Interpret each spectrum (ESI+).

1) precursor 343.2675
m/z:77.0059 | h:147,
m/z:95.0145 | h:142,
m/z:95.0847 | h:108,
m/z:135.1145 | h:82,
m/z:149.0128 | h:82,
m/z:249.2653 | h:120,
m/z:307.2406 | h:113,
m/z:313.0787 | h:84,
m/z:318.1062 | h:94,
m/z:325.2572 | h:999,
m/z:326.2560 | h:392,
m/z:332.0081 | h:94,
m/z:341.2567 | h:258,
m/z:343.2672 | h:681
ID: Precursor loses H2O to 325.2572. It comes off at 3.6 min.

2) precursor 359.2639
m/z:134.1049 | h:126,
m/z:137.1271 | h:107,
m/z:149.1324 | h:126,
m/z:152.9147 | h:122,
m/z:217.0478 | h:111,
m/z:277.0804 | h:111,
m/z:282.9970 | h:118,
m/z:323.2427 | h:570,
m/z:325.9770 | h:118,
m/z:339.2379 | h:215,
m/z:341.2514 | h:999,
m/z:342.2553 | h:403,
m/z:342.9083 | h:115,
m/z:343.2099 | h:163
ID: Precursor loses H2O to 341.2514, 2 H2O to 323.2427. Small ions: 149.1324 C11H17+. It comes off at 4.1 min.

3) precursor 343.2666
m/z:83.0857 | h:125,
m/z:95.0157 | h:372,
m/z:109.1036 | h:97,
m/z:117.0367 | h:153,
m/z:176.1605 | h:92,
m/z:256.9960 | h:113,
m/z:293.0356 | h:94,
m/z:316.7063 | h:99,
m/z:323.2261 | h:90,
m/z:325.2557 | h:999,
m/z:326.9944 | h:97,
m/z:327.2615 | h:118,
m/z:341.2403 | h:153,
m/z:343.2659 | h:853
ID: Precursor loses H2O to 325.2557. Small ions: 83.0857 C6H11+. Candidate ion formulas, none certain: C20H39O2S+ 0.10. It comes off at 3.5 min.

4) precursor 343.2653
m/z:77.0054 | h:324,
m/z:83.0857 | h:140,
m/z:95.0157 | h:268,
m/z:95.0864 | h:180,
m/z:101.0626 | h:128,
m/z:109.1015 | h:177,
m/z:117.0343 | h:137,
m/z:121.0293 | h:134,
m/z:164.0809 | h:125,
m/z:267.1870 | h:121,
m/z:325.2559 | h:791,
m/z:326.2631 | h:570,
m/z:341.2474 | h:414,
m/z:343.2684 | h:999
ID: Precursor loses H2O to 325.2559. Small ions: 109.1015 C8H13+, 95.0864 C7H11+, 83.0857 C6H11+. Candidate ion formulas, none certain: C20H39O2S+ 0.13. It comes off at 3.5 min.

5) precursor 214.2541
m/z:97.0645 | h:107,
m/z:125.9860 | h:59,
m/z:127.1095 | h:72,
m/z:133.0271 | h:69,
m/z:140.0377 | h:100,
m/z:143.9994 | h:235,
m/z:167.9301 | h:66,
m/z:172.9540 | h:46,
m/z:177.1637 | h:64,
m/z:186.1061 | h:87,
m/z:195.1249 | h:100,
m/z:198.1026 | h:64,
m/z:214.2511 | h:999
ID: Ion formula probably C14H32N+. A better scan would help confirm this. It comes off at 3.4 min.

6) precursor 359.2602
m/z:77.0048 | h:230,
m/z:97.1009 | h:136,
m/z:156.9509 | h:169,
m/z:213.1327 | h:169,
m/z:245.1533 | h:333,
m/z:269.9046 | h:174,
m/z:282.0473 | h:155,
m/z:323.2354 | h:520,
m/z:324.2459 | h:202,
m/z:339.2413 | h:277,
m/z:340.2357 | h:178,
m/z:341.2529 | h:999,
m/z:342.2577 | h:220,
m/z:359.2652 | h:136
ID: Composition C23H35O3+; not identified further. A better scan would help confirm this. Much of the strong signal is not assigned to this ion. It comes off at 4.0 min.

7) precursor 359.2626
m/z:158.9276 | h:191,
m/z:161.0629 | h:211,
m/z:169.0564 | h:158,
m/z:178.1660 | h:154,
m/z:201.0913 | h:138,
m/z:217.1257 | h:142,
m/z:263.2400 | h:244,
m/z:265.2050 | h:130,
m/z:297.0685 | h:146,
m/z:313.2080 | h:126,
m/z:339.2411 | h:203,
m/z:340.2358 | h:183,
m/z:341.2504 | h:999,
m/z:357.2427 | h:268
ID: Precursor loses H2O to 341.2504. Candidate ion formulas, none certain: C20H39O3S+ 0.16. It comes off at 4.0 min.

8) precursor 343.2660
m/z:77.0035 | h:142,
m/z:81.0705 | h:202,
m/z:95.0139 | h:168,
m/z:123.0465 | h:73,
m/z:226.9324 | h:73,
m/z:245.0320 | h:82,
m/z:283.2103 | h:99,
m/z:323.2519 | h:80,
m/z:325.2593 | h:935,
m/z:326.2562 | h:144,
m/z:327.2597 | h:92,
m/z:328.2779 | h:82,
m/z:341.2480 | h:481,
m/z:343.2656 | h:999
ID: Ion formula probably C23H35O2+. A better scan would help confirm this. It comes off at 3.5 min.

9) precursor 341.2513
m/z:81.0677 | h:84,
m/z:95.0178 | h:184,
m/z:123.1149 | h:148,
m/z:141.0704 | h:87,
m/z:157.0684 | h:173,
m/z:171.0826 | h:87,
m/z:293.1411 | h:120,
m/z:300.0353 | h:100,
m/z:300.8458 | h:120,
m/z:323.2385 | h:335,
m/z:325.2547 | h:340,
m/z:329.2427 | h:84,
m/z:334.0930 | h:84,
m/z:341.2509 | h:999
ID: Precursor loses H2O to 323.2385. Small ions: 141.0704 C11H9+. It comes off at 4.1 min.

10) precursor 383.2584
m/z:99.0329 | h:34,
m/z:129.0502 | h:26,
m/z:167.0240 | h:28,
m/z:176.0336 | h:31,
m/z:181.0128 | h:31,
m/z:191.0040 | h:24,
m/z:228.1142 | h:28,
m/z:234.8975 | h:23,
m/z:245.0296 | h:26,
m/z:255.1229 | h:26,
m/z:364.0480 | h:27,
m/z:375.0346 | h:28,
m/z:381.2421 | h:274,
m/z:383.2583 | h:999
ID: Ion formula probably C25H35O3+. It comes off at 3.8 min.

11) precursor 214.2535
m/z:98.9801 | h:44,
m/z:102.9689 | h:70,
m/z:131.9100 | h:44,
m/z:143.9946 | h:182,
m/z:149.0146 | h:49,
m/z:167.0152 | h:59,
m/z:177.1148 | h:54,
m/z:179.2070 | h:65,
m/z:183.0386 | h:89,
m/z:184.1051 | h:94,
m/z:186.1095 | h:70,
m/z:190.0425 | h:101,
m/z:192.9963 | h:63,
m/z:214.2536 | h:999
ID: Ion formula probably C14H32N+. A better scan would help confirm this. It comes off at 3.4 min.

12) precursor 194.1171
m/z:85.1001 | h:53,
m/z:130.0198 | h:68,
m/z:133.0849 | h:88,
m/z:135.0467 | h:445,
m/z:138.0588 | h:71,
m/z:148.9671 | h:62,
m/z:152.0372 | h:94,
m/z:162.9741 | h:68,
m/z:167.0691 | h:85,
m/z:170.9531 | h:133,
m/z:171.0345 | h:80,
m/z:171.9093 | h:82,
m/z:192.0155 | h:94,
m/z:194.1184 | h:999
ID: Ion formula probably C11H16NO2+. A better scan would help confirm this. It comes off at 4.0 min.

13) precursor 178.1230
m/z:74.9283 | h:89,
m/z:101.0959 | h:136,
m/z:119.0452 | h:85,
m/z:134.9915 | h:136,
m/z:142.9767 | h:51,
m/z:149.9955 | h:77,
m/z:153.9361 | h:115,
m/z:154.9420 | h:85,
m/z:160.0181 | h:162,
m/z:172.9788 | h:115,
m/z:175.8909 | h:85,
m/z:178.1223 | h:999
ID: Composition C11H16NO+; not identified further. A better scan would help confirm this. It comes off at 4.1 min.

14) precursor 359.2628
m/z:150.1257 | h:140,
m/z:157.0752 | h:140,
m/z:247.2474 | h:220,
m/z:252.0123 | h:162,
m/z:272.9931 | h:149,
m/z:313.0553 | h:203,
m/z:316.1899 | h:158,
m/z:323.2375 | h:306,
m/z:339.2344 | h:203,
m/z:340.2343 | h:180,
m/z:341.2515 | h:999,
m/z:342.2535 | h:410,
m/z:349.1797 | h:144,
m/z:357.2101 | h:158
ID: Precursor loses H2O to 341.2515. It comes off at 3.9 min.

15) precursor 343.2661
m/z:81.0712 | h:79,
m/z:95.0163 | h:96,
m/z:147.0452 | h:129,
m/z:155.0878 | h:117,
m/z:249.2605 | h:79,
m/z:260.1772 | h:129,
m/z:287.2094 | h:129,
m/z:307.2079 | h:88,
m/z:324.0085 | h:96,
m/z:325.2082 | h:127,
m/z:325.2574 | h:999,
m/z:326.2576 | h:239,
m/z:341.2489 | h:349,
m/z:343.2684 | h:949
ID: Candidate ion formulas, none certain: C20H39O2S+ 0.11. It comes off at 3.5 min.

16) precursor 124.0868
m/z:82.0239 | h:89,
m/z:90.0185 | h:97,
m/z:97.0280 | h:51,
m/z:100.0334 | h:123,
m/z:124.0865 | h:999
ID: Ion formula probably C6H10N3+. It comes off at 3.6 min.

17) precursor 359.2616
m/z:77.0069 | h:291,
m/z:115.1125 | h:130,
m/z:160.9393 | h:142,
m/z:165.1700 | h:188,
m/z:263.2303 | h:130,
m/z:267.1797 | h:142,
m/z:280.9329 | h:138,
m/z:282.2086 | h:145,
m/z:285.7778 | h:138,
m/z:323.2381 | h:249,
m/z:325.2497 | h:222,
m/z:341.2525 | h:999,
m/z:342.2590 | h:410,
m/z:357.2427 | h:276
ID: Precursor loses H2O to 341.2525, 2 H2O to 323.2381. Candidate ion formulas, none certain: C20H39O3S+ 0.59. The first would be C20H38O3S as [M+H]+. If C20H39O3S+: fragments: 341.2525 C20H37O2S+, 323.2381 C20H35OS+, 115.1125 C7H15O+. It comes off at 4.1 min.

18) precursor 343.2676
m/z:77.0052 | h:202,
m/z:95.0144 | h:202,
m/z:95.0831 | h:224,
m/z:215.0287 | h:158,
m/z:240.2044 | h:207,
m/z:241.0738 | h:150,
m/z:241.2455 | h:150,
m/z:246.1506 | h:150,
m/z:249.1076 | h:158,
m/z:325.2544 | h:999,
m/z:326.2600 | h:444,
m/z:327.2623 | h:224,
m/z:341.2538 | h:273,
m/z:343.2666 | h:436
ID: Not annotated. It comes off at 3.4 min.

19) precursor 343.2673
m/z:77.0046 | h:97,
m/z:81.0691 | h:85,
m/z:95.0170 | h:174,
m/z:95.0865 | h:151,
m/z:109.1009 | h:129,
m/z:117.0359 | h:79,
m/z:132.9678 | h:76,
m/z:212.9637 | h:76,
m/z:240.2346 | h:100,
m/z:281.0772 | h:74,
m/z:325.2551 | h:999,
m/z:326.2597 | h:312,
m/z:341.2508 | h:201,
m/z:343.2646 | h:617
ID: Precursor loses H2O to 325.2551. Small ions: 109.1009 C8H13+, 95.0865 C7H11+. It comes off at 3.6 min.

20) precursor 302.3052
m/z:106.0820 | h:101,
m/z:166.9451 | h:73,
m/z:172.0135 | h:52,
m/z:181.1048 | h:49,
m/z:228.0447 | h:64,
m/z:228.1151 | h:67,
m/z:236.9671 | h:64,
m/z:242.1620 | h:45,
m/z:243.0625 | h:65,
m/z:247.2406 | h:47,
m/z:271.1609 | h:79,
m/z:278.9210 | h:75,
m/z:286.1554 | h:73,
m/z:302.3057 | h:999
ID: Ion formula probably C18H40NO2+. It comes off at 3.7 min.

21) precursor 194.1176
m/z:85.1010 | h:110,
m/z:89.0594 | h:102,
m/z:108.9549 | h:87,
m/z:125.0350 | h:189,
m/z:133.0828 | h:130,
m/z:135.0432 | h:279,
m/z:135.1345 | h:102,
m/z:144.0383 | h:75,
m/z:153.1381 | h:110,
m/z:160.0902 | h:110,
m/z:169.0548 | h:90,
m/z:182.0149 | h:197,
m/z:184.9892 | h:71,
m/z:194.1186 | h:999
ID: Ion formula probably C11H16NO2+. It comes off at 3.5 min.

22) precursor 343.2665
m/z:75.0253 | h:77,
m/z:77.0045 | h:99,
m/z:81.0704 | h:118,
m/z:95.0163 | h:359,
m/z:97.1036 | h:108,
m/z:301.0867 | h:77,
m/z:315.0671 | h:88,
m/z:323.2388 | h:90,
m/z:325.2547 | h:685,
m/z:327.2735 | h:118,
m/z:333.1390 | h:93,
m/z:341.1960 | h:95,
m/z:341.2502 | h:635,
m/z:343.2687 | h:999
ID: Precursor loses H2O to 325.2547. Small ions: 81.0704 C6H9+. Candidate ion formulas, none certain: C20H39O2S+ 0.12. It comes off at 4.0 min.

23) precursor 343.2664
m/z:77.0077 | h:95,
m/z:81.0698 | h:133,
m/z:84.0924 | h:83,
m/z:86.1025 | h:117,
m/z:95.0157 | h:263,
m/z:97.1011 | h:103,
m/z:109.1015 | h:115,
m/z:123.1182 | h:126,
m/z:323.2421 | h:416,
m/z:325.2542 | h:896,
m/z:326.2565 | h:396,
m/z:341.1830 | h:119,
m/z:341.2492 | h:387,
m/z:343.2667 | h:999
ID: Precursor loses H2O to 325.2542. Small ions: 109.1015 C8H13+, 97.1011 C7H13+, 81.0698 C6H9+. It comes off at 3.9 min.

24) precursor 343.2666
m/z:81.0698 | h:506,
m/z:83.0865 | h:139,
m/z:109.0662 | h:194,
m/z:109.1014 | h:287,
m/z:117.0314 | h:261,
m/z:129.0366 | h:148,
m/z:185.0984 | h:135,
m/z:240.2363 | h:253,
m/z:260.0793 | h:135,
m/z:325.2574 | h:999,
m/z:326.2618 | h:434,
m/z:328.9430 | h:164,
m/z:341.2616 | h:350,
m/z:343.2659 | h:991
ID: Precursor loses H2O to 325.2574. Small ions: 109.1014 C8H13+, 83.0865 C6H11+, 81.0698 C6H9+. It comes off at 3.5 min.

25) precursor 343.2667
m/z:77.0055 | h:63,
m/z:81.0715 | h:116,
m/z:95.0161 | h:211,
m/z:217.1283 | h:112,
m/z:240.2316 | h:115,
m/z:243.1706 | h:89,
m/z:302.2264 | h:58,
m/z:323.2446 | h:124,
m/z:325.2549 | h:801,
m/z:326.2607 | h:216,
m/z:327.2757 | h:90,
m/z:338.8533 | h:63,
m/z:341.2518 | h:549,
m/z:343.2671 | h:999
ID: Precursor loses H2O to 325.2549. Candidate ion formulas, none certain: C20H39O2S+ 0.13. It comes off at 3.9 min.

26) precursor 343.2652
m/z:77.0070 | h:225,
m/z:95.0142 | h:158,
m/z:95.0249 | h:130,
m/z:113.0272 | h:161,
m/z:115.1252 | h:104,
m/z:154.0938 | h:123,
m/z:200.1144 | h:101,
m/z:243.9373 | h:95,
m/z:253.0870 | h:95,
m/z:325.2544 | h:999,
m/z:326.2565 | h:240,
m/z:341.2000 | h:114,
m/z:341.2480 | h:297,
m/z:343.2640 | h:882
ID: Ion formula probably C23H35O2+. A better scan would help confirm this. It comes off at 3.5 min.

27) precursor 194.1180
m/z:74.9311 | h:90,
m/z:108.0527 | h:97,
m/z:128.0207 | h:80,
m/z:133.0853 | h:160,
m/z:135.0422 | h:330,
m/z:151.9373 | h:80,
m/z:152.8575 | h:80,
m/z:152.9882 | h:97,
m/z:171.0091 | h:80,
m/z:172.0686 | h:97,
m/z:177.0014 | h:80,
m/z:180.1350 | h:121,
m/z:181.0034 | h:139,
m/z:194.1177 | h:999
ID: Ion formula probably C11H16NO2+. A better scan would help confirm this. It comes off at 4.0 min.

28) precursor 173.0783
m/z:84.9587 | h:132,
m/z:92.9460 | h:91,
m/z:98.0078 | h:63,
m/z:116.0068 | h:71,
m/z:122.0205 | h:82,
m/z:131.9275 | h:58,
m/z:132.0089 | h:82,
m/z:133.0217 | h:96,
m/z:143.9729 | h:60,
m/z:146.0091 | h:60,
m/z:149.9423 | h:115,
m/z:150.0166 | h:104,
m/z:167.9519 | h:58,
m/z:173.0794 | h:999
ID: Ion formula probably C6H14NaO4+. This spectrum alone may not be enough to confirm it. It comes off at 3.7 min.

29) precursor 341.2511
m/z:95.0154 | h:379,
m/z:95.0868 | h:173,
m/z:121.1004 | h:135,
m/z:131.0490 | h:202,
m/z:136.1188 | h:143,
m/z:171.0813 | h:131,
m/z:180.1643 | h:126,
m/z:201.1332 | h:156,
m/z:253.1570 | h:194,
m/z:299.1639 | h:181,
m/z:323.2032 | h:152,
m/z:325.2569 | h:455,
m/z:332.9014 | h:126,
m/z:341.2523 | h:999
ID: Candidate ion formulas, none certain: C20H37O2S+ 0.10. It comes off at 4.1 min.

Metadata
Instrument: maXis
Run type: blank
Project: CalTech murine model autism study
